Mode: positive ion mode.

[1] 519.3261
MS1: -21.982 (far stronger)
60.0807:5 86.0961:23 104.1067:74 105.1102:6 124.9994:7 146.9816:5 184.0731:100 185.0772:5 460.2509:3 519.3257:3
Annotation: Probably LPC 18:3, C26H48NO7P, as [M+H]+. The selected precursor is its M+1 isotope peak. Eluted at 5.1 min. Energy setting: 35.

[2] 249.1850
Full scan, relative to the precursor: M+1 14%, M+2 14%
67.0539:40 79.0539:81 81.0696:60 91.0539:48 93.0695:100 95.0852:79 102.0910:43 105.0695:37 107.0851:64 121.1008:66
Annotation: Fragments with one fitting formula: 121.1008 C9H13+, 107.0851 C8H11+, 105.0695 C8H9+, 95.0852 C7H11+, 93.0695 C7H9+, 91.0539 C7H7+, 81.0696 C6H9+, 79.0539 C6H7+, 67.0539 C5H7+. Eluted at 1.5 min. Energy setting: 35.

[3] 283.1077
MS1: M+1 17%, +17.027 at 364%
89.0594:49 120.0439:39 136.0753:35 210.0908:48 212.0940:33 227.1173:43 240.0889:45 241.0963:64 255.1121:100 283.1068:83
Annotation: Ion C16H15N2O3+, likely [M+H]+ of C16H14N2O3; structure open. Eluted at 2.0 min. Energy setting: 35.
Assigned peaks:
120.0439 C7H6NO+
136.0753 C8H10NO+
210.0908 C14H12NO+
212.0940 C13H12N2O+•
227.1173 C14H15N2O+
240.0889 C14H12N2O2+•
241.0963 C14H13N2O2+
255.1121 C15H15N2O2+
283.1068 precursor

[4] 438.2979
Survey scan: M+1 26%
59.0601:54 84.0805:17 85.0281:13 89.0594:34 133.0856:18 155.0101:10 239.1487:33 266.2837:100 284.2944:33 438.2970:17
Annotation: Probably LPE O-16:1, C21H44NO6P, as [M+H]+. Eluted at 5.5 min. Energy setting: 35.
Assigned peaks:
84.0805 C5H10N+
85.0281 C4H5O2+
155.0101 C3H8O5P+
266.2837 C18H36N+
284.2944 C18H38NO+
438.2970 precursor

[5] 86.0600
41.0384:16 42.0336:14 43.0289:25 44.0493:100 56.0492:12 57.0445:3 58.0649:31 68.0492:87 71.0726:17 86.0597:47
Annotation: Ion C4H8NO+, likely [M+H]+ of C4H7NO; structure open. The spectrum may be mixed. Eluted at 4.2 min. Energy setting: 35.
Assigned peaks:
41.0384 C3H5+
42.0336 C2H4N+
44.0493 C2H6N+
56.0492 C3H6N+
58.0649 C3H8N+
68.0492 C4H6N+
86.0597 precursor

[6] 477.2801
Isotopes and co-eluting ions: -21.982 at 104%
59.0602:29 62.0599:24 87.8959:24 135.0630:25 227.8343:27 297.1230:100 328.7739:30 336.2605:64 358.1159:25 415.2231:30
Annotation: Ion formula probably C23H43NO7P+. The selected precursor is its M+1 isotope peak. Eluted at 5.6 min. Energy setting: 35.

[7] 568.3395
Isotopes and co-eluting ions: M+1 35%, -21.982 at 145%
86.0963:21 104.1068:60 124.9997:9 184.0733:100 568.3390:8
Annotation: Ion C30H51NO7P+, likely [M+H]+ of C30H50NO7P; structure open. Eluted at 1.7 min. Energy setting: 35.
Assigned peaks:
86.0963 C5H12N+
104.1068 C5H14NO+
124.9997 C2H6O4P+
184.0733 C5H15NO4P+
568.3390 precursor

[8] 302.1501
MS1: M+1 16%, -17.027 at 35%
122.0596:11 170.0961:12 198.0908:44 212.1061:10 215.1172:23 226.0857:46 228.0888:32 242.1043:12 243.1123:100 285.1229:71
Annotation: Tentatively trp-pro, NC(Cc1c[nH]c2ccccc12)C(=O)N1CCCC1C(=O)O or a related isomer (C16H19N3O3, [M+H]+). This spectrum alone may not be enough to confirm it. Eluted at 2.5 min. Energy setting: 35.
Assigned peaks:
122.0596 C7H8NO+
170.0961 C12H12N+
198.0908 C13H12NO+
212.1061 C14H14NO+
215.1172 C13H15N2O+
226.0857 C14H12NO2+
228.0888 C13H12N2O2+•
242.1043 C14H14N2O2+•
243.1123 C14H15N2O2+
285.1229 C16H17N2O3+
Structure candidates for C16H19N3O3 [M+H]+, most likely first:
trp-pro, NC(Cc1c[nH]c2ccccc12)C(=O)N1CCCC1C(=O)O (51%)
other (49%)

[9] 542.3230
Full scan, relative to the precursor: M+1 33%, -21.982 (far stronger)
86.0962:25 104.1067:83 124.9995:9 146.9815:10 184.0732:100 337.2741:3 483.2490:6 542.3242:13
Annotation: Probably LPC 20:5, C28H48NO7P, as [M+H]+. Eluted at 1.7 min. Energy setting: 35.
Assigned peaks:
86.0962 C5H12N+
104.1067 C5H14NO+
124.9995 C2H6O4P+
184.0732 C5H15NO4P+
483.2490 C25H40O7P+
542.3242 precursor

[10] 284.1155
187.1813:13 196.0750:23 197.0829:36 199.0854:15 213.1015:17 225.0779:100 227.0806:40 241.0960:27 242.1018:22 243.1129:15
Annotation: Ion formula probably C14H14N5O2+. Eluted at 1.5 min. Energy setting: 35.

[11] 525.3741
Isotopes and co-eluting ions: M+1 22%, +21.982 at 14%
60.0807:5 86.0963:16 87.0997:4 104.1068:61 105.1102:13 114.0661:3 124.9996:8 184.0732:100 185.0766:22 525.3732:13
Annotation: Composition C26H55NO7P+; not identified further. Class: Glycerophospholipids. The selected precursor is its M+1 isotope peak. Eluted at 4.0 min. Energy setting: 35.

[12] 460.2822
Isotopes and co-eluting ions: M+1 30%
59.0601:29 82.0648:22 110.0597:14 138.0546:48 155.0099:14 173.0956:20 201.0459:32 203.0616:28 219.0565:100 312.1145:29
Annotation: Ion formula probably C23H43NO6P+. This ion alone may not settle the call. Eluted at 5.6 min. Energy setting: 35.
Assigned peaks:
82.0648 C5H8N+
110.0597 C6H8NO+
138.0546 C7H8NO2+
155.0099 C3H8O5P+
173.0956 C12H13O+

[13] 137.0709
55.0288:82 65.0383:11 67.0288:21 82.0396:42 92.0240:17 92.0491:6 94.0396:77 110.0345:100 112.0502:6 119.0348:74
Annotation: Composition C7H9N2O+; not identified further. The spectrum may be mixed. Eluted at 4.6 min. Energy setting: 35.

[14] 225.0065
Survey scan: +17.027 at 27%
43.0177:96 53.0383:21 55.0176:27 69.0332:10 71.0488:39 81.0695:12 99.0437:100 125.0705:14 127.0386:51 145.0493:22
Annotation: Mass differences fit SO3 to 145.0493. Candidate ion formulas, none certain: C6H9O7S+ (score 0.52, explains 77%). The first would be C6H8O7S as [M+H]+. Under C6H9O7S+: fragments: 145.0493 C6H9O4+, 127.0386 C6H7O3+, 99.0437 C5H7O2+, 71.0488 C4H7O+, 69.0332 C4H5O+, 55.0176 C3H3O+, 53.0383 C4H5+, 43.0177 C2H3O+. Eluted at 2.0 min. Energy setting: 35.

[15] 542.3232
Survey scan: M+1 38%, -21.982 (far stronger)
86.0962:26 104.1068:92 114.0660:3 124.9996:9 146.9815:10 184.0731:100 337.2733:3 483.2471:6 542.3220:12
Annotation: Probably LPC 20:5, C28H48NO7P, as [M+H]+. Eluted at 3.9 min. Energy setting: 35.
Assigned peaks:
86.0962 C5H12N+
104.1068 C5H14NO+
124.9996 C2H6O4P+
184.0731 C5H15NO4P+
542.3220 precursor

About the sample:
Species: Homo sapiens
Mass spectrometer: Thermo Orbitrap Fusion Lumos Tribrid
Study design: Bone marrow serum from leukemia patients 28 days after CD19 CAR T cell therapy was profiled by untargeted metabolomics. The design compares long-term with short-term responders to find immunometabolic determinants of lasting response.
Run details: clinical group: leukemia, short-term responder to CD19 CAR T therapy; material: bone marrow serum; method: HILIC positive; time: day 28 after CAR T infusion; treatment: CD19 CAR T cell therapy
Data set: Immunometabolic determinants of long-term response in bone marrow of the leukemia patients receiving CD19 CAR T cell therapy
